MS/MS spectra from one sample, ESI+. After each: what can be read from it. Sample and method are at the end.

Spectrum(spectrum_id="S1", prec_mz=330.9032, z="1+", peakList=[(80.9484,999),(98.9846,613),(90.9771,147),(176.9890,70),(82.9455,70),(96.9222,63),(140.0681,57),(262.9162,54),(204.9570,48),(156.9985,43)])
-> Likely inorganic or metal-containing ion. Confidence 0.80. Retention time: 0.8 min.

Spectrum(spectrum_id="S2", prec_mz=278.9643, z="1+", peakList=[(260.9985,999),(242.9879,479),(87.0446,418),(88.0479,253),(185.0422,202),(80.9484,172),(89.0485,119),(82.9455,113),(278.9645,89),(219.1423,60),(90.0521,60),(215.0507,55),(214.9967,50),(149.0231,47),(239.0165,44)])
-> Losses from the precursor: HCl to 242.9879. No confident formula. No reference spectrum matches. Retention time: 0.9 min.

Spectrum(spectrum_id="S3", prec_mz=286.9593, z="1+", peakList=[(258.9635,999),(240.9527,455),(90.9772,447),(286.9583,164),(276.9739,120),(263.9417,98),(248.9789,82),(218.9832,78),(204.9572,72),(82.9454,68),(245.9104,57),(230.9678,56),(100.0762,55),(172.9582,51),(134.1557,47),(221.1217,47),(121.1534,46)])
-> Likely inorganic or metal-containing ion. Confidence 0.80. Retention time: 0.7 min.

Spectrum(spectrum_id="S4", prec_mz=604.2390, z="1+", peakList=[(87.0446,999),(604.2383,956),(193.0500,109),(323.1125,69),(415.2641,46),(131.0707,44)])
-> Ranked ion formulas (unconfirmed): C30H38NO12+, score 0.74. Assuming C30H38NO12+: fragments: 323.1125 C16H19O7+, 193.0500 C10H9O4+, 131.0707 C6H11O3+, 87.0446 C4H7O2+. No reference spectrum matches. Retention time: 4.5 min.

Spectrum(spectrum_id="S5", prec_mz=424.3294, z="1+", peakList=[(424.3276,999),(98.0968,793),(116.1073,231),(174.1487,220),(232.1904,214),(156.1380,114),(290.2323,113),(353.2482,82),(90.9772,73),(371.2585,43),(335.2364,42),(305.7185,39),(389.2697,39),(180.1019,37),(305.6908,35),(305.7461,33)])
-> Small ions: 174.1487 C9H20NO2+, 156.1380 C9H18NO+, 116.1073 C6H14NO+, 98.0968 C6H12N+. No confident formula. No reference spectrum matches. Retention time: 3.6 min.

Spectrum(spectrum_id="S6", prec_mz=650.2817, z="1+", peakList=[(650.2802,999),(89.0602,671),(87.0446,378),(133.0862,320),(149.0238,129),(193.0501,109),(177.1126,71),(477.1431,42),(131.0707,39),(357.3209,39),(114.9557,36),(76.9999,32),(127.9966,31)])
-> Small ions: 133.0862 C6H13O3+, 131.0707 C6H11O3+, 89.0602 C4H9O2+, 87.0446 C4H7O2+. No confident formula. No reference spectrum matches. Retention time: 4.2 min.

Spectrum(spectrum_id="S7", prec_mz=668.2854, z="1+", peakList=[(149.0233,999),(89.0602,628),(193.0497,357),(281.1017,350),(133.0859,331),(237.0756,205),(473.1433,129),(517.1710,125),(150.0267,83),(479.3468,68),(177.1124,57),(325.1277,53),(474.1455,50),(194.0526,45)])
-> Small ions: 133.0859 C6H13O3+, 89.0602 C4H9O2+. No confident formula. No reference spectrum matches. Retention time: 5.3 min.

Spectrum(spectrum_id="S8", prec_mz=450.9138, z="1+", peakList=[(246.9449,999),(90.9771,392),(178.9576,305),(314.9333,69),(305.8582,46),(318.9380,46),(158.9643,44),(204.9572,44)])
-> Likely inorganic or metal-containing ion. Confidence 0.65. Retention time: 0.7 min.

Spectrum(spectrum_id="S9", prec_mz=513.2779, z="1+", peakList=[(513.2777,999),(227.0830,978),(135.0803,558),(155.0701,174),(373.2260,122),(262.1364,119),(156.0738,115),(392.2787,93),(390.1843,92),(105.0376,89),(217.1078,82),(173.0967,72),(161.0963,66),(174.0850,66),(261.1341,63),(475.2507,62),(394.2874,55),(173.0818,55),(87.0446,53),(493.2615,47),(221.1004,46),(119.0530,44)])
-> Small ions: 173.0818 C9H9N4+, 155.0701 C8H11O3+, 135.0803 C9H11O+, 87.0446 C4H7O2+. No confident formula. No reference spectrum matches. Retention time: 4.6 min.

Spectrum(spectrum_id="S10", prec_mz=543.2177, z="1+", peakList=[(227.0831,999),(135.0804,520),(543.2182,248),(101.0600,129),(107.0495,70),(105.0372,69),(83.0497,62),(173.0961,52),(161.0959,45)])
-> Small ions: 135.0804 C9H11O+, 107.0495 C7H7O+, 101.0600 C5H9O2+, 83.0497 C5H7O+. No confident formula. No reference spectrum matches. Retention time: 4.6 min.

Spectrum(spectrum_id="S11", prec_mz=433.2445, z="1+", peakList=[(160.0756,999,"C10H10NO+"),(214.1184,608,"C9H16N3O3+"),(238.1548,470,"C12H20N3O2+"),(415.2338,344,"C22H31N4O4+ (loss of H2O)"),(169.0606,304,"C7H9N2O3+"),(141.0657,240,"C6H9N2O2+"),(199.1440,236,"C10H19N2O2+"),(171.1491,219,"C9H19N2O+"),(217.0970,219,"C12H13N2O2+"),(312.1701,207,"C18H22N3O2+"),(302.1497,192,"C16H20N3O3+"),(210.1600,167,"C11H20N3O+"),(224.1393,162,"C11H18N3O2+"),(134.0965,158,"C9H12N+"),(132.0807,158,"C9H10N+"),(115.0868,142,"C5H11N2O+"),(327.2026,135,"C15H27N4O4+"),(358.2549,128),(143.0815,123,"C6H11N2O2+"),(86.0969,110,"C5H12N+"),(129.0659,83,"C5H9N2O2+"),(242.1497,71,"C11H20N3O3+")])
-> Tentatively CC(C)CC1NC(=O)C(C)N(C)C(=O)CNC(=O)C(C(O)c2ccccc2)N(C)C1=O or a related isomer (C22H32N4O5, [M+H]+). Class: Carboxylic acids and derivatives. Confidence 0.64. Retention time: 4.8 min.
Ranked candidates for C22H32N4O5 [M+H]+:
CC(C)CC1NC(=O)C(C)N(C)C(=O)CNC(=O)C(C(O)c2ccccc2)N(C)C1=O, p=0.64
not listed, p=0.36

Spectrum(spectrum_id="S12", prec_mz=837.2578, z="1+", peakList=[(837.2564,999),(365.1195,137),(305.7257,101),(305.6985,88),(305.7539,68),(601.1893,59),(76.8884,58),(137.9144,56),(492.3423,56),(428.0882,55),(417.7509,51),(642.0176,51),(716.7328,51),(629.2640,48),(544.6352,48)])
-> The ion is C40H46NaO18+. This scan alone may not settle the call. Retention time: 4.3 min.

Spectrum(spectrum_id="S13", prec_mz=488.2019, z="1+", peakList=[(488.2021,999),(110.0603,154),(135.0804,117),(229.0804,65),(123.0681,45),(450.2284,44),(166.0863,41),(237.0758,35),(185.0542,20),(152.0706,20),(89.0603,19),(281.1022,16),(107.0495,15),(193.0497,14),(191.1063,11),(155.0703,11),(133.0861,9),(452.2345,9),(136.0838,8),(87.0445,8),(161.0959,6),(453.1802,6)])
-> Small ions: 155.0703 C8H11O3+, 152.0706 C8H10NO2+, 135.0804 C9H11O+, 133.0861 C6H13O3+, 110.0603 C6H8NO+, 107.0495 C7H7O+, 89.0603 C4H9O2+. No confident formula. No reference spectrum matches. Retention time: 5.1 min.

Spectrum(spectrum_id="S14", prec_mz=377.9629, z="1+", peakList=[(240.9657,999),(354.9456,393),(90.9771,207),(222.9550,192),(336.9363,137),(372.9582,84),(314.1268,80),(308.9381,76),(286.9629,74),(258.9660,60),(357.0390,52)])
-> Likely inorganic or metal-containing ion. Confidence 0.65. Retention time: 0.7 min.

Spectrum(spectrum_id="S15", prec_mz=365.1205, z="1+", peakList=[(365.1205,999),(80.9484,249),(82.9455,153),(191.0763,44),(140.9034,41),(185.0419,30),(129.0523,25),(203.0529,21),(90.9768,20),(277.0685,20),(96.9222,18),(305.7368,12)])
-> The ion is C16H22NaO8+. This ion alone may not settle the call. Retention time: 0.8 min.

Spectrum(spectrum_id="S16", prec_mz=450.2696, z="1+", peakList=[(415.2337,999,"C22H31N4O4+ (loss of H2O + NH3)"),(160.0756,809,"C10H10NO+"),(214.1185,699,"C9H16N3O3+"),(238.1549,489,"C12H20N3O2+"),(327.2022,356,"C15H27N4O4+"),(169.0607,347,"C7H9N2O3+"),(217.0969,299,"C12H13N2O2+"),(199.1441,261,"C10H19N2O2+"),(302.1497,260,"C16H20N3O3+"),(141.0657,239,"C6H9N2O2+"),(171.1492,201,"C9H19N2O+"),(312.1697,194),(414.3362,146),(210.1598,140,"C11H20N3O+"),(224.1398,128,"C11H18N3O2+"),(134.0965,124,"C9H12N+"),(115.0867,122,"C5H11N2O+"),(132.0809,107,"C9H10N+"),(143.0813,96,"C6H11N2O2+"),(270.1817,78,"C13H24N3O3+"),(129.0654,78,"C5H9N2O2+"),(86.0970,72,"C5H12N+")])
-> Tentatively CC(C)CC1NC(=O)C(C)N(C)C(=O)CNC(=O)C(C(O)c2ccccc2)N(C)C1=O or a related isomer (C22H32N4O5, [M+NH4]+). Confidence 0.51. Retention time: 4.8 min.
Ranked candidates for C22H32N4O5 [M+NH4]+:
CC(C)CC1NC(=O)C(C)N(C)C(=O)CNC(=O)C(C(O)c2ccccc2)N(C)C1=O, p=0.35
not listed, p=0.65

Spectrum(spectrum_id="S17", prec_mz=226.0531, z="1+", peakList=[(208.0424,999,"C10H10NO2S+ (loss of H2O)"),(226.0529,486,"C10H12NO3S+ precursor"),(178.0319,205,"C9H8NOS+ (loss of CH4O2)"),(190.0318,110,"C10H8NOS+ (loss of 2 H2O)"),(162.0911,89,"C10H12NO+ (loss of O2S)"),(161.9693,68),(117.9798,42)])
-> Ion C10H12NO3S+, likely [M+H]+ of C10H11NO3S; structure open. Confidence 0.89. Retention time: 3.1 min.
Ranked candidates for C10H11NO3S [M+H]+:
OCC1N=C(c2ccccc2O)SC1O (in silico), p=0.05
Oc1ccccc1C1=NC(C(O)O)CS1 (in silico), p=0.04
OCC1(O)CSC(c2ccccc2O)=N1 (in silico), p=0.03
not listed, p=0.88

Spectrum(spectrum_id="S18", prec_mz=455.2258, z="1+", peakList=[(455.2260,999,"C22H32N4NaO5+ precursor"),(349.1842,328,"C15H26N4NaO4+"),(331.1738,156,"C15H24N4NaO3+"),(313.1627,128,"C15H22N4NaO2+"),(321.1893,54,"C14H26N4NaO3+"),(306.1424,24,"C13H21N3NaO4+"),(292.1271,14,"C12H19N3NaO4+")])
-> Tentatively CC(C)CC1NC(=O)C(C)N(C)C(=O)CNC(=O)C(C(O)c2ccccc2)N(C)C1=O or a related isomer (C22H32N4O5, [M+Na]+). Confidence 0.51. Retention time: 4.8 min.
Ranked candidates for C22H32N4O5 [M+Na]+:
CC(C)CC1NC(=O)C(C)N(C)C(=O)CNC(=O)C(C(O)c2ccccc2)N(C)C1=O, p=0.51
not listed, p=0.49

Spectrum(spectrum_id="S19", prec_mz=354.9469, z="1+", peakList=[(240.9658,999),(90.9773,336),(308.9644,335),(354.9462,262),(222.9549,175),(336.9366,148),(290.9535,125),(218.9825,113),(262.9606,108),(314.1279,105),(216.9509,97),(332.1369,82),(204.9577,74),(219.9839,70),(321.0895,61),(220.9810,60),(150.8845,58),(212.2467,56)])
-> Likely inorganic or metal-containing ion. Confidence 0.65. Retention time: 0.7 min.

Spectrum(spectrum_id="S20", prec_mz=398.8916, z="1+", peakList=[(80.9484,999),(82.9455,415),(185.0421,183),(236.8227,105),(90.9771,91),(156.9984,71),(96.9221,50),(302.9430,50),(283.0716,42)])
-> Likely inorganic or metal-containing ion. Confidence 0.65. Retention time: 0.8 min.

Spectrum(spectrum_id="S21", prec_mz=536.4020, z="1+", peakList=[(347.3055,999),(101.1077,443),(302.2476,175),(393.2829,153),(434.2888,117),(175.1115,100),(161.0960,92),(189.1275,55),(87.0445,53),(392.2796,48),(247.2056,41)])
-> Small ions: 101.1077 C5H13N2+, 87.0445 C4H7O2+. No confident formula. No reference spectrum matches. Retention time: 4.8 min.

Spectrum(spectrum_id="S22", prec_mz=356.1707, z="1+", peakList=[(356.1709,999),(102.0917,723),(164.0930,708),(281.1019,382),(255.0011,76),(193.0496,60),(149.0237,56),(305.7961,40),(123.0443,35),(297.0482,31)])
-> Small ions: 164.0930 C7H10N5+, 102.0917 C5H12NO+. No confident formula. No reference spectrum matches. Retention time: 2.8 min.

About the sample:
The study covers: Streptomyces, Micromonospora, Actinomadura, Verrucosispora
Mass spectrometer: Q Exactive
Time: 7 days
Extract: ethyl acetate
Method: Q Exactive, C18, positive mode
Strain: PTE-016
Material: bacterial culture crude extract
Medium: medium A1
Project: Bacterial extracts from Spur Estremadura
